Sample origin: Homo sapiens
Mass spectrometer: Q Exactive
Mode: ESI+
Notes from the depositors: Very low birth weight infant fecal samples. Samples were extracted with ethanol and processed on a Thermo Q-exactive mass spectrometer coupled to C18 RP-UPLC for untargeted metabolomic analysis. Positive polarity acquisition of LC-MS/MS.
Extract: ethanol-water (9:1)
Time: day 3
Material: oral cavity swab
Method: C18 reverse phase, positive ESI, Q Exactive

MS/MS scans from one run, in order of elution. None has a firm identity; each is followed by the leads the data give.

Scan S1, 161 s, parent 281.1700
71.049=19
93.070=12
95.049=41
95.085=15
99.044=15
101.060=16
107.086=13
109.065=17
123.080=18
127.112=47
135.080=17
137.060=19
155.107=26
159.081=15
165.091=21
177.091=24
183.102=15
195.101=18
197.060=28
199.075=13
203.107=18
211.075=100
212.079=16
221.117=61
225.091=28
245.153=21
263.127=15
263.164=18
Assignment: Low-mass fragments fit 107.086 C8H11+, 95.085 C7H11+, 93.070 C7H9+.

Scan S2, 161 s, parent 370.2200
71.049=20 C4H7O+
81.070=28 C6H9+
93.070=28 C7H9+
95.049=22 C6H7O+
95.086=36 C7H11+
97.065=23 C6H9O+
99.044=51 C5H7O2+
101.060=19 C5H9O2+
107.086=31 C8H11+
109.065=27 C7H9O+
111.080=28 C7H11O+
119.085=19 C9H11+
121.101=18
123.080=39
125.060=35 C7H9O2+
125.096=28
127.075=18 C7H11O2+
135.080=23
141.091=30 C8H13O2+
149.096=23
153.091=87 C9H13O2+
165.091=22 C10H13O2+
167.107=29 C10H15O2+
183.102=23 C10H15O3+ (loss of C9H17NO3)
195.102=53 C11H15O3+ (loss of C8H17NO3)
213.112=100 C11H17O4+ (loss of C8H15NO2)
317.174=20 C19H25O4+ (loss of 2 H2O + NH3)
335.185=33 C19H27O5+ (loss of H2O + NH3)
Assignment: Tentative composition C19H32NO6+. This scan alone may not settle the call.

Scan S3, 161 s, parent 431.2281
55.055=17 C4H7+
79.054=19 C6H7+
81.070=40 C6H9+
83.086=23 C6H11+
93.070=17 C7H9+
95.049=14 C6H7O+
95.085=40 C7H11+
97.101=72 C7H13+
99.044=27 C5H7O2+
105.070=18 C8H9+
107.085=34 C8H11+
109.065=16 C7H9O+
111.080=14 C7H11O+
123.080=100
125.096=97
127.075=20 C7H11O2+
135.080=15
139.075=21 C8H11O2+
141.091=18 C8H13O2+
143.107=14 C8H15O2+
151.075=65 C9H11O2+
153.091=16 C9H13O2+
169.086=15 C9H13O3+
189.112=57 C9H17O4+
209.117=26 C12H17O3+
227.128=39 C12H19O4+
245.137=28
287.148=23
Assignment: Tentative composition C19H36NaO9+. This ion alone may not settle the call.

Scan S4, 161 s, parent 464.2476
81.070=6 C6H9+
83.086=9 C6H11+
93.070=14 C7H9+
97.101=24 C7H13+
107.086=11 C8H11+
111.080=14 C7H11O+
121.065=7 C8H9O+
125.060=7 C7H9O2+
125.096=44
135.080=6
139.075=94 C8H11O2+
140.079=7
149.096=8
153.091=7 C9H13O2+
167.070=86 C9H11O3+
168.074=8
171.102=13 C9H15O3+
185.081=12 C9H13O4+
189.112=41 C9H17O4+
227.128=100 C12H19O4+
228.131=12
241.107=21 C12H17O5+
245.138=86 C12H21O5+
246.142=11
259.117=17 C12H19O6+
411.200=23 C21H31O8+ (loss of 2 H2O + NH3)
429.211=43 C21H33O9+ (loss of H2O + NH3)
430.215=11
Assignment: Tentative composition C21H38NO10+.

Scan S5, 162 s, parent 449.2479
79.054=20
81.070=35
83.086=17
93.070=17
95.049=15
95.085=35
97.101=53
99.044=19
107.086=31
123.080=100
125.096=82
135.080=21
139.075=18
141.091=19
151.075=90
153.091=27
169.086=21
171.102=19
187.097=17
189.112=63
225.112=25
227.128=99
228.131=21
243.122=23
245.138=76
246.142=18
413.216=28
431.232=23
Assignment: Low-mass fragments fit 107.086 C8H11+, 97.101 C7H13+, 95.085 C7H11+, 93.070 C7H9+, 83.086 C6H11+, 81.070 C6H9+, 79.054 C6H7+. Formula candidates: C20H37N2O9+ (score 0.17, explains 89%).

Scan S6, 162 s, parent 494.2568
81.070=10 C6H9+
83.086=9 C6H11+
93.070=10 C7H9+
95.049=13 C6H7O+
95.086=13 C7H11+
97.101=21 C7H13+
99.044=13 C5H7O2+
107.086=16 C8H11+
109.065=14 C7H9O+
121.101=9
123.080=24
125.096=48
133.101=9
135.080=11
149.096=10
151.075=37 C9H11O2+
153.091=10 C9H13O2+
165.091=10 C10H13O2+
171.101=9 C9H15O3+
179.070=30 C10H11O3+
189.112=34 C9H17O4+
227.128=100 C12H19O4+
228.131=17
245.138=29 C12H21O5+
271.117=43 C13H19O6+
441.211=33 C22H33O9+ (loss of 2 H2O + NH3)
442.215=9
459.220=24 C22H35O10+ (loss of H2O + NH3)
Assignment: Ion C22H40NO11+, likely [M+NH4]+ of C22H36O11; structure open.

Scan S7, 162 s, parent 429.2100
55.055=11 C4H7+
79.054=10 C6H7+
81.070=11 C6H9+
83.086=15 C6H11+
93.070=28 C7H9+
95.049=11 C6H7O+
95.086=11 C7H11+
97.101=37 C7H13+
99.044=20 C5H7O2+
107.086=21 C8H11+
109.065=13 C7H9O+
111.080=22 C7H11O+
121.065=20 C8H9O+
121.101=10
123.080=16
125.096=52
127.075=12 C7H11O2+
127.112=10 C8H15O+
139.075=100 C8H11O2+
143.107=12 C8H15O2+
149.096=13
153.091=13 C9H13O2+
167.070=47 C9H11O3+
189.112=20 C9H17O4+
209.117=12 C12H17O3+
227.128=24 C12H19O4+
245.137=12 C12H21O5+ (loss of C9H12O4)
429.210=18 C21H33O9+ precursor
Assignment: Ion formula C21H33O9+; adduct and structure open. This scan alone may not settle the call.

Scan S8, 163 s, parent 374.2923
59.050=20 C3H7O+
71.049=21 C4H7O+
81.070=16 C6H9+
85.065=21 C5H9O+
93.070=19 C7H9+
95.085=19 C7H11+
99.044=31 C5H7O2+
105.070=23 C8H9+
107.085=40 C8H11+
109.065=17 C7H9O+
109.101=20 C8H13+
119.085=16 C9H11+
121.101=15
123.080=25
125.096=27
127.112=32 C8H15O+
133.101=19
149.096=15
153.091=16 C9H13O2+
155.107=31 C9H15O2+
175.148=26 C13H19+ (loss of C7H21NO5)
189.127=17 C13H17O+ (loss of C7H23NO4)
193.159=66 C13H21O+ (loss of C7H19NO4)
211.169=100 C13H23O2+ (loss of C7H17NO3)
275.200=19 C18H27O2+ (loss of C2H13NO3)
293.210=57 C18H29O3+ (loss of C2H11NO2)
311.221=77 C18H31O4+ (loss of C2H9NO)
312.224=18
Assignment: Ion C20H40NO5+, likely [M+NH4]+ of C20H36O5; structure open. This scan alone may not settle the call.
